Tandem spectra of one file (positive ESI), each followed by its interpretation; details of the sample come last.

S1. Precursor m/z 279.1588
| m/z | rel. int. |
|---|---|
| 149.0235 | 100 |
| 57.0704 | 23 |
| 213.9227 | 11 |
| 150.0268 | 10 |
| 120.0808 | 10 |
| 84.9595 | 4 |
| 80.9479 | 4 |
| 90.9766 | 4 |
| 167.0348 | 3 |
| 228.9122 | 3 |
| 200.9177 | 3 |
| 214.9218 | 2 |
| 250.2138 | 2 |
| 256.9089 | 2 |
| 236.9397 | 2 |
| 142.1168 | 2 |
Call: C16H23O4+; most likely C16H22O4 as [M+H]+. No structure assigned. Class: Benzene and substituted derivatives. This scan alone may not settle the call. Confidence 0.87. RT 2.0 min.
Peak assignments: m/z 57.0704 C4H9+; m/z 149.0235 C8H5O3+
Ranked candidates for C16H22O4 [M+H]+: Dibutyl phthalate, CCCCOC(=O)c1ccccc1C(=O)OCCCC: 0.30; Diisobutyl phthalate, CC(C)COC(=O)c1ccccc1C(=O)OCC(C)C: 0.07; none of these: 0.63

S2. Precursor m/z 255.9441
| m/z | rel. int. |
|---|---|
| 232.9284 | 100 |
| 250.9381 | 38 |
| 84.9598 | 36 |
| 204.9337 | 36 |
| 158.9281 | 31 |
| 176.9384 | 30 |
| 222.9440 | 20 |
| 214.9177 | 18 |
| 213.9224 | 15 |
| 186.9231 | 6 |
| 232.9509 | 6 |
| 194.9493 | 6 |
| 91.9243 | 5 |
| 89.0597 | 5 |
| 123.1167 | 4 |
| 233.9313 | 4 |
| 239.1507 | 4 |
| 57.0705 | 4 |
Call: Reads as inorganic or metal-containing ion. Confidence 0.80. RT 2.1 min.

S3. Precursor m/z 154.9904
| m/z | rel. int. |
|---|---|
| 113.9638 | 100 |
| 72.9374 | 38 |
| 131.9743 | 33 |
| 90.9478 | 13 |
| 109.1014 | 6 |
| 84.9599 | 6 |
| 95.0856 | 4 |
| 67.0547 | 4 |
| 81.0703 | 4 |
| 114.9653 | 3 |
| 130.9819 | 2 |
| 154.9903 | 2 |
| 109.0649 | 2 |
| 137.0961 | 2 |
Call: Reads as inorganic or metal-containing ion. Confidence 0.80. RT 2.1 min.

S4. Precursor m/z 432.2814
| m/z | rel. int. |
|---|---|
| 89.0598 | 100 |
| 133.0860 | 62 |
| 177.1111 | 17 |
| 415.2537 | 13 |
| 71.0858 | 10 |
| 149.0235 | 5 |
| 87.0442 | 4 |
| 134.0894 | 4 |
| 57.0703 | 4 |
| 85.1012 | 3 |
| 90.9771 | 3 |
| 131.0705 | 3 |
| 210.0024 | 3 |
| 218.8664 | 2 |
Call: Likely Nonaethylene glycol, OCCOCCOCCOCCOCCOCCOCCOCCOCCO (C18H38O10, [M+NH4]+). Class: Organooxygen compounds. Confidence 0.87. RT 2.1 min.
Peak assignments: m/z 71.0858 C5H11+; m/z 87.0442 C4H7O2+; m/z 89.0598 C4H9O2+ from *CCOCCO; m/z 133.0860 C6H13O3+ from *CCOCCOCCO; m/z 149.0235 C8H5O3+; m/z 177.1111 C8H17O4+ from *CCOCCOCCOCCO; m/z 415.2537 C18H39O10+
Ranked candidates for C18H38O10 [M+NH4]+: Nonaethylene glycol, OCCOCCOCCOCCOCCOCCOCCOCCOCCO: 0.87; none of these: 0.13

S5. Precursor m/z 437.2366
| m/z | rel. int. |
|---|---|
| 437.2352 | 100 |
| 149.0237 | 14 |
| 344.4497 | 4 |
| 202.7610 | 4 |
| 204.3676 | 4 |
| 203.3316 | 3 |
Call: Composition C18H38NaO10+; not identified further. This ion alone may not settle the call. RT 2.1 min.

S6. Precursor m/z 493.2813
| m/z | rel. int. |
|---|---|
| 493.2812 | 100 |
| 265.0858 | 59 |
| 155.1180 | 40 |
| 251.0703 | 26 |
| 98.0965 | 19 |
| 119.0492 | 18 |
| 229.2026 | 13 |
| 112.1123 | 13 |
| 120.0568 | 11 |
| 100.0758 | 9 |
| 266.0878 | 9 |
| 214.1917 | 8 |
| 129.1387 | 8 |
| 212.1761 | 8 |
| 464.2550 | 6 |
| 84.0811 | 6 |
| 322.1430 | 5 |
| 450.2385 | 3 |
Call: [M+H]+ of C28H36N4O4; a weak lead is O=C1C2c3cc(ccc3OC2c2ccc(O)cc2)C2CC(O)=NCCCN1CCCCNCCCN2 or something close to it. Class: 2-arylbenzofuran flavonoids. Confidence 0.52. RT 2.2 min.
Peak assignments: m/z 84.0811 C5H10N+; m/z 98.0965 C6H12N+; m/z 100.0758 C5H10NO+; m/z 112.1123 C7H14N+; m/z 119.0492 C8H7O+; m/z 120.0568 C8H8O+•; m/z 129.1387 C7H17N2+; m/z 155.1180 C8H15N2O+; m/z 212.1761 C11H22N3O+; m/z 214.1917 C11H24N3O+; m/z 229.2026 C11H25N4O+; m/z 251.0703 C16H11O3+; m/z 265.0858 C17H13O3+; m/z 322.1430 C20H20NO3+; m/z 450.2385 C26H32N3O4+; m/z 464.2550 C27H34N3O4+; m/z 493.2812 C28H37N4O4+ (precursor)
Ranked candidates for C28H36N4O4 [M+H]+: O=C1C2c3cc(ccc3OC2c2ccc(O)cc2)C2CC(O)=NCCCN1CCCCNCCCN2: 0.35; O=C1CC2NCCCNCCCCN(CCCN1)C(=O)C=Cc1ccc(O)c(c1)Oc1ccc2cc1: 0.12; O=C1CC2NCCCNCCCCN(CCCN1)C(=O)C1c3c(cccc32)OC1c1ccc(O)cc1: 0.11; O=C1CC2NCCCCNCCCN(CCCN1)C(=O)C1c3cc2ccc3OC1c1ccc(O)cc1: 0.06; none of these: 0.36

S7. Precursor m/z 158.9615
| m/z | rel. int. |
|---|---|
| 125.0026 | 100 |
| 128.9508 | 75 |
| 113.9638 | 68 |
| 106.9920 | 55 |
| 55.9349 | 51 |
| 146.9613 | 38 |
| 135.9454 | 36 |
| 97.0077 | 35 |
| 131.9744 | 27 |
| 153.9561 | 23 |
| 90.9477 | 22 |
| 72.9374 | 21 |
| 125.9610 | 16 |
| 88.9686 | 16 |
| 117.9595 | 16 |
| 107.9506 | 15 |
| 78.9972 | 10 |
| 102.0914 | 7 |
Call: Reads as inorganic or metal-containing ion. Confidence 0.80. RT 2.2 min.

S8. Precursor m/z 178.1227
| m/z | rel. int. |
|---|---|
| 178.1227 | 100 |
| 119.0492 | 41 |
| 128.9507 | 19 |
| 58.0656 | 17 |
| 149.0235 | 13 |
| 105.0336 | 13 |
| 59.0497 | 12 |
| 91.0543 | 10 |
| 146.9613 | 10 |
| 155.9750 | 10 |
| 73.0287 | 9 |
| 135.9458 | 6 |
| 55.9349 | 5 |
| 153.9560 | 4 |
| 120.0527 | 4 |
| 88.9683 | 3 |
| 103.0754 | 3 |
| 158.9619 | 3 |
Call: [M]+ of C11H16NO; best candidate, uncertain: trimethyl(phenacyl)azanium, C[N+](C)(C)CC(=O)c1ccccc1. Confidence 0.62. RT 2.2 min.
Peak assignments: m/z 58.0656 C3H8N+; m/z 59.0497 C3H7O+; m/z 91.0543 C7H7+; m/z 105.0336 C7H5O+; m/z 119.0492 C8H7O+; m/z 178.1227 C11H16NO+ (precursor)
Ranked candidates for C11H16NO [M]+: trimethyl(phenacyl)azanium, C[N+](C)(C)CC(=O)c1ccccc1: 0.62; none of these: 0.38

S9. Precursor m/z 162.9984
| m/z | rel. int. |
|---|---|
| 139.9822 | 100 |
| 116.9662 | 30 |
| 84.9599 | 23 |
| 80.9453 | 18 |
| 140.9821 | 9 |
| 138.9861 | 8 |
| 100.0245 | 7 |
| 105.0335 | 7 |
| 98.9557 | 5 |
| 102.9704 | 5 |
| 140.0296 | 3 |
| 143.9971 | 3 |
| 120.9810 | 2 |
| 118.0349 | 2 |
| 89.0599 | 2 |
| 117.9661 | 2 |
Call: Reads as inorganic or metal-containing ion. Confidence 0.80. RT 2.2 min.

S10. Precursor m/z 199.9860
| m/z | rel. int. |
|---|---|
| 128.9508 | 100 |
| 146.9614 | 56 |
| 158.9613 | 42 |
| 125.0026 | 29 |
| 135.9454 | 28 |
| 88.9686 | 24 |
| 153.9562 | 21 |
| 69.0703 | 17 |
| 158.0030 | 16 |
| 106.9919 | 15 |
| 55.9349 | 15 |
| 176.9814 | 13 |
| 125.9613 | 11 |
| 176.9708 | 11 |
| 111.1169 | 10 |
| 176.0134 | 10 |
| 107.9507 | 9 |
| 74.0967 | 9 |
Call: Reads as inorganic or metal-containing ion. Confidence 0.80. RT 2.2 min.

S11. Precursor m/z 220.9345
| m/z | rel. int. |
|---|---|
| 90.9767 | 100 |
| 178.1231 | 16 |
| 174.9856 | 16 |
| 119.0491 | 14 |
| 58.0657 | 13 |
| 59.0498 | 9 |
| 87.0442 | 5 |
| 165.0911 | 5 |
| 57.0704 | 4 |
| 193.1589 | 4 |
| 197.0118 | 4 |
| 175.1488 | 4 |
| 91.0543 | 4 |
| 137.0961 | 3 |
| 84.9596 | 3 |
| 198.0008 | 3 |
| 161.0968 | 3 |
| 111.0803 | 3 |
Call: Reads as inorganic or metal-containing ion. This scan alone may not settle the call. Confidence 0.74. RT 2.2 min.

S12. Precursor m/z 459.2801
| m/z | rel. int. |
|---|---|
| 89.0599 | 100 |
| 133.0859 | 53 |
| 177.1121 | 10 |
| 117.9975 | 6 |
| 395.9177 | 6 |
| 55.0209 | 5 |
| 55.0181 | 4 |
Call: Likely decaethylene glycol, OCCOCCOCCOCCOCCOCCOCCOCCOCCOCCO (C20H42O11, [M+H]+). Class: Organooxygen compounds. Confidence 0.90. RT 2.3 min.
Peak assignments: m/z 89.0599 C4H9O2+ from *CCOCCO; m/z 133.0859 C6H13O3+ from *CCOCCOCCO; m/z 177.1121 C8H17O4+ from *CCOCCOCCOCCO
Ranked candidates for C20H42O11 [M+H]+: decaethylene glycol, OCCOCCOCCOCCOCCOCCOCCOCCOCCOCCO: 0.90; none of these: 0.10

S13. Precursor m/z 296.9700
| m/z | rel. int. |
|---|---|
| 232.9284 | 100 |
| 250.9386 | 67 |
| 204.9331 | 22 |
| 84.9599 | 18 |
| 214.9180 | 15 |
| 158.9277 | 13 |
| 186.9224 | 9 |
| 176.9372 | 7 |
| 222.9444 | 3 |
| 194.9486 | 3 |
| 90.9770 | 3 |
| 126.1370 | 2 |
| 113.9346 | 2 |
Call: Reads as inorganic or metal-containing ion. Confidence 0.80. RT 2.3 min.

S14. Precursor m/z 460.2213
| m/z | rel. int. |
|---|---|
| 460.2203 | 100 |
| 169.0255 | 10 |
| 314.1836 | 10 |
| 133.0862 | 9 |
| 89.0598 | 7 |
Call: Best ion formula, uncertain: C25H31N3NaO4+. Confidence 0.63. RT 2.3 min.
Peak assignments: m/z 314.1836 C16H25N3NaO2+; m/z 460.2203 C25H31N3NaO4+ (precursor)
Ranked candidates for C25H31N3O4 [M+Na]+: O=C1CC(c2ccc(O)cc2)NCCCN(C(=O)C=Cc2ccc(O)cc2)CCCCN1: 0.11; Dicoumaroyl Spermidine, O=C(C=Cc1ccc(O)cc1)NCCCCNCCCNC(=O)C=Cc1ccc(O)cc1: 0.05; none of these: 0.84

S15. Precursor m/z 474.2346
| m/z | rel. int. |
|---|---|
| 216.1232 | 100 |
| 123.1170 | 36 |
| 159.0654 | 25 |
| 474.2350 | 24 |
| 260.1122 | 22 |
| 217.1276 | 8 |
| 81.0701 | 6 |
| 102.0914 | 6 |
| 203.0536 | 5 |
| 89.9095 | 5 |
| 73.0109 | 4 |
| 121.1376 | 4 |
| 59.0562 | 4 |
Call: Best ion formula, uncertain: C22H36NO10+. Confidence 0.50. RT 2.3 min.
Peak assignments: m/z 81.0701 C6H9+; m/z 102.0914 C5H12NO+; m/z 123.1170 C9H15+; m/z 159.0654 C7H11O4+; m/z 216.1232 C10H18NO4+; m/z 260.1122 C11H18NO6+; m/z 474.2350 C22H36NO10+ (precursor)

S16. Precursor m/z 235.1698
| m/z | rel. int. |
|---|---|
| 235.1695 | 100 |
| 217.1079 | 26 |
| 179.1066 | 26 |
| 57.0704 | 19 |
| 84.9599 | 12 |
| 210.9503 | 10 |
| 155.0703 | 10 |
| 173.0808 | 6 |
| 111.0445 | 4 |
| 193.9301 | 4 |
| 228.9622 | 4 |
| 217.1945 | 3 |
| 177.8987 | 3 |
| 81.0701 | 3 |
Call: Composition C15H23O2+; not identified further. RT 2.3 min.

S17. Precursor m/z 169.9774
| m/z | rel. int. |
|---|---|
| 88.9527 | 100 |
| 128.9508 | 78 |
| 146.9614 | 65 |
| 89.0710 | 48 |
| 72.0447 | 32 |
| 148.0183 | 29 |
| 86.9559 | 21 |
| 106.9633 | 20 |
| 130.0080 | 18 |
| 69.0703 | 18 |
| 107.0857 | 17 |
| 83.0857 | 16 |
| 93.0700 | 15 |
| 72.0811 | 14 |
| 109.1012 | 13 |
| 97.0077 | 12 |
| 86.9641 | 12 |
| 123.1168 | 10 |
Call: Reads as inorganic or metal-containing ion. This scan alone may not settle the call. Confidence 0.78. RT 2.3 min.

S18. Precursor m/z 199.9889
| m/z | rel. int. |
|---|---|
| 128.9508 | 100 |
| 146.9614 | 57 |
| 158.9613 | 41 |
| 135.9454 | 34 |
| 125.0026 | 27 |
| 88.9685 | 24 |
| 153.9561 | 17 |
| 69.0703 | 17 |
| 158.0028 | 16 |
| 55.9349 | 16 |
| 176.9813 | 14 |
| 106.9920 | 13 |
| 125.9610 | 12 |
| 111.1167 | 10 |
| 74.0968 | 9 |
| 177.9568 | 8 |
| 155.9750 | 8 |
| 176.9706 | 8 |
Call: Reads as inorganic or metal-containing ion. Confidence 0.80. RT 2.4 min.

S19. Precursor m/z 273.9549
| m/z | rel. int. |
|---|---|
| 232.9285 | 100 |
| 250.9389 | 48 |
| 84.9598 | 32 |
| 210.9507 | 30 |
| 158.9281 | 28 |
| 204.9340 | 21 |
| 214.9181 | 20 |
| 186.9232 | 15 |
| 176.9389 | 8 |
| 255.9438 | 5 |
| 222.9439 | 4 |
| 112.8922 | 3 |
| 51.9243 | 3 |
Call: Reads as inorganic or metal-containing ion. Confidence 0.80. RT 2.4 min.

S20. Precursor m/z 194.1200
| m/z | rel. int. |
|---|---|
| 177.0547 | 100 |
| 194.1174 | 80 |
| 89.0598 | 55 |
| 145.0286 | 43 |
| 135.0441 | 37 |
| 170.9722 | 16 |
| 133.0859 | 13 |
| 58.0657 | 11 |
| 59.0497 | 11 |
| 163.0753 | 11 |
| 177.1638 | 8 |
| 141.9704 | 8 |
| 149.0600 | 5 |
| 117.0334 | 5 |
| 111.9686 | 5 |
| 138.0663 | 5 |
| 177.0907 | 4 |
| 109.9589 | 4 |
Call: Fragments with one fitting formula: 89.0598 C4H9O2+, 59.0497 C3H7O+, 58.0657 C3H8N+. Often a marker: 89.0598 (polyethylene glycol unit); isomers are possible. RT 2.4 min.

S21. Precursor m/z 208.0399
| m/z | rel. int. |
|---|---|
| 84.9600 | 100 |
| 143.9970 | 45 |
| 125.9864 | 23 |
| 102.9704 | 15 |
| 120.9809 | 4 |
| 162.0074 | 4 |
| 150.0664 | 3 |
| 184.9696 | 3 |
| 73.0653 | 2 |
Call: Probably not a sample metabolite as such: calcium adduct ion, CaC7H10N3O2+. Confidence 0.80. RT 2.5 min.

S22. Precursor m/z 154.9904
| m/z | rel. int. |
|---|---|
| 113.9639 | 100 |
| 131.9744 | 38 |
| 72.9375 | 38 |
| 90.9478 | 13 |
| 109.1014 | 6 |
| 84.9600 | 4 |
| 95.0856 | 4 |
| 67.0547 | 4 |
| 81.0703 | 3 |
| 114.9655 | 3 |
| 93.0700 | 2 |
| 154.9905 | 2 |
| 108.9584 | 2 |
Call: Reads as inorganic or metal-containing ion. Confidence 0.80. RT 2.5 min.

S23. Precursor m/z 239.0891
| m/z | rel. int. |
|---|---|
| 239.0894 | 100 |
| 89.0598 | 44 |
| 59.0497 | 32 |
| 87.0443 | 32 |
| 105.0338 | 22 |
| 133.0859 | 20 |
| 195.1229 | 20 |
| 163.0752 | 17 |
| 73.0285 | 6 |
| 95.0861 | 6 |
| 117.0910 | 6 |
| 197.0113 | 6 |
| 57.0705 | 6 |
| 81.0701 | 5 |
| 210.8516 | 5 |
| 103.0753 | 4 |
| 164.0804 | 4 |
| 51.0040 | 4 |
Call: C10H16NaO5+; most likely C10H16O5 as [M+Na]+. No structure assigned. This scan alone may not settle the call. Confidence 0.77. RT 2.5 min.
Peak assignments: m/z 57.0705 C4H9+; m/z 59.0497 C3H7O+; m/z 73.0285 C3H5O2+; m/z 81.0701 C6H9+; m/z 87.0443 C4H7O2+; m/z 89.0598 C4H9O2+; m/z 95.0861 C7H11+; m/z 103.0753 C5H11O2+; m/z 105.0338 C7H5O+; m/z 117.0910 C6H13O2+; m/z 133.0859 C6H13O3+; m/z 163.0752 C10H11O2+; m/z 239.0894 C10H16NaO5+ (precursor)

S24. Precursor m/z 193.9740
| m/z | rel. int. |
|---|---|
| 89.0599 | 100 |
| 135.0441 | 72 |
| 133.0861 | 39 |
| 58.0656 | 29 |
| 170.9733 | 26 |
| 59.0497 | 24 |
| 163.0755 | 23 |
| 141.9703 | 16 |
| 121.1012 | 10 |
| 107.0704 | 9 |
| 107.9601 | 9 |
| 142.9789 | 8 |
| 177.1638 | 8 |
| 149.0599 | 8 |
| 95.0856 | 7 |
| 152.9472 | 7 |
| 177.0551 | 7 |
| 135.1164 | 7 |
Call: Unassigned. RT 2.5 min.

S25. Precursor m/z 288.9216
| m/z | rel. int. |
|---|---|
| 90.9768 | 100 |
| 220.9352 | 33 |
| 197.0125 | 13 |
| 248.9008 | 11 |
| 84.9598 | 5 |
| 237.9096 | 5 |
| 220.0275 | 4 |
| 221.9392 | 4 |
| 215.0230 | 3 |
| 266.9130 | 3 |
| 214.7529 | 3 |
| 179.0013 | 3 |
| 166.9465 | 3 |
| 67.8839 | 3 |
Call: Reads as inorganic or metal-containing ion. Confidence 0.80. RT 2.5 min.

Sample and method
Mass spectrometer: Q Exactive
Run type: medium control
Material: food
Project: ONR RatStudy
